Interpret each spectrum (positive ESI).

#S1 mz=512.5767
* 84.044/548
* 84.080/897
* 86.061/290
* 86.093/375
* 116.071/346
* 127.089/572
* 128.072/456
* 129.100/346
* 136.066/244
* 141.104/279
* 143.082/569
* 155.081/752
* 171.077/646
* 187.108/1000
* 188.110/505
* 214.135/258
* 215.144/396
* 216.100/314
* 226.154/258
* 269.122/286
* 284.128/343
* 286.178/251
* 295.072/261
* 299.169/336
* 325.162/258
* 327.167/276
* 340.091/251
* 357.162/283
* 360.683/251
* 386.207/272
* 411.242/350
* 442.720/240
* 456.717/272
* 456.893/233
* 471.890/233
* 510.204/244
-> Fragments with one fitting formula: 155.081 C7H11N2O2+, 84.044 C4H6NO+. No formula scored well. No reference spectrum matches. It comes off at 133 s.

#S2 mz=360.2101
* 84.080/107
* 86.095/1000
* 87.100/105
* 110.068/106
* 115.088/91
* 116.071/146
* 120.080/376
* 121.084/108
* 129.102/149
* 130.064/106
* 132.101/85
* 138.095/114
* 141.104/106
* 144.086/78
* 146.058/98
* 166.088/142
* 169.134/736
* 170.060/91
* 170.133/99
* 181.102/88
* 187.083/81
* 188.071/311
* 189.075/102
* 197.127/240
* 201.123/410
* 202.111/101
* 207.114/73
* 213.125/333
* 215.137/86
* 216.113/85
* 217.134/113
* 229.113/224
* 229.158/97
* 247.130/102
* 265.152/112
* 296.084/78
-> Fragments with one fitting formula: 169.134 C9H17N2O+, 120.080 C8H10N+, 84.080 C5H10N+. No formula scored well. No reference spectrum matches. It comes off at 152 s.

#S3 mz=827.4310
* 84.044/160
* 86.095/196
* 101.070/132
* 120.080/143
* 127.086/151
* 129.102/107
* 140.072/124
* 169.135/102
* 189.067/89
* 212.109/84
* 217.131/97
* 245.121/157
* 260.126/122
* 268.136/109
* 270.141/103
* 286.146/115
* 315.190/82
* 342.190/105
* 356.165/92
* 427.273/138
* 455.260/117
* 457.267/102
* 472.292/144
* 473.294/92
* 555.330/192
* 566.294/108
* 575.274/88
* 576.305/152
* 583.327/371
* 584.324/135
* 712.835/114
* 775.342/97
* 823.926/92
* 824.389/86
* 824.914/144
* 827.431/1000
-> Fragments with one fitting formula: 129.102 C6H13N2O+, 120.080 C8H10N+, 101.070 C4H9N2O+, 84.044 C4H6NO+. No formula scored well. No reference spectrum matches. It comes off at 158 s.

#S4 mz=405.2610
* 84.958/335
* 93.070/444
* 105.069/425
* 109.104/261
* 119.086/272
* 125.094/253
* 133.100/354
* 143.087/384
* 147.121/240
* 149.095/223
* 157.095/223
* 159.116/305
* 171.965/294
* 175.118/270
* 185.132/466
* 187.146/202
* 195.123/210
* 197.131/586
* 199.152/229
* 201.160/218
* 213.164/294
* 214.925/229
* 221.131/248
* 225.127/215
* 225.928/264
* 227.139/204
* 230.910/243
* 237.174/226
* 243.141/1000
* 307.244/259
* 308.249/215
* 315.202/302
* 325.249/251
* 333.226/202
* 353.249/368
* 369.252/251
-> Fragments with one fitting formula: 159.116 C12H15+, 119.086 C9H11+, 105.069 C8H9+, 93.070 C7H9+. No formula scored well. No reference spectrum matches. It comes off at 271 s.

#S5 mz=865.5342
* 80.949/228
* 136.119/62
* 142.029/133
* 245.221/58 <C13H29N2O2+>
* 306.282/60
* 337.271/523 <C16H37N2O5+>
* 357.276/167 <C19H37N2O4+>
* 358.274/56 <C23H36NO2+>
* 368.983/71
* 412.887/60
* 413.262/67
* 415.273/93
* 416.290/56 <C22H43NO4P+>
* 431.254/56
* 437.265/391
* 450.276/58 <C25H41NO4P+>
* 460.285/108 <C30H38NO3+>
* 469.277/60
* 473.243/1000
* 474.242/207 <C33H32NO2+>
* 475.231/269
* 475.793/102
* 476.248/173
* 476.294/58
* 478.301/100
* 506.702/75
* 608.889/71
* 612.358/73
* 617.385/62
* 627.390/67
* 635.379/66
* 637.697/59
* 775.418/68
* 824.558/138
* 832.583/73
* 842.500/55
-> Tentatively the lipid PS 40:8;O (C46H74NO11P, [M+NH4]+). It comes off at 360 s.

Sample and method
Organism or sample type: Lactobacillus gasseri
MS platform: maXis
Study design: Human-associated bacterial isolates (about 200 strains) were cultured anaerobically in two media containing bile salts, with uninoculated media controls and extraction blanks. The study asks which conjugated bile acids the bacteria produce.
Sample: time: 72 h anaerobic incubation; extract: methanol; method: polar C18 reverse phase, positive ESI, maXis Q-ToF; material: bacterial culture; strain: Lactobacillus gasseri EX336960VC03; medium: fecal culture medium with bile salts
Data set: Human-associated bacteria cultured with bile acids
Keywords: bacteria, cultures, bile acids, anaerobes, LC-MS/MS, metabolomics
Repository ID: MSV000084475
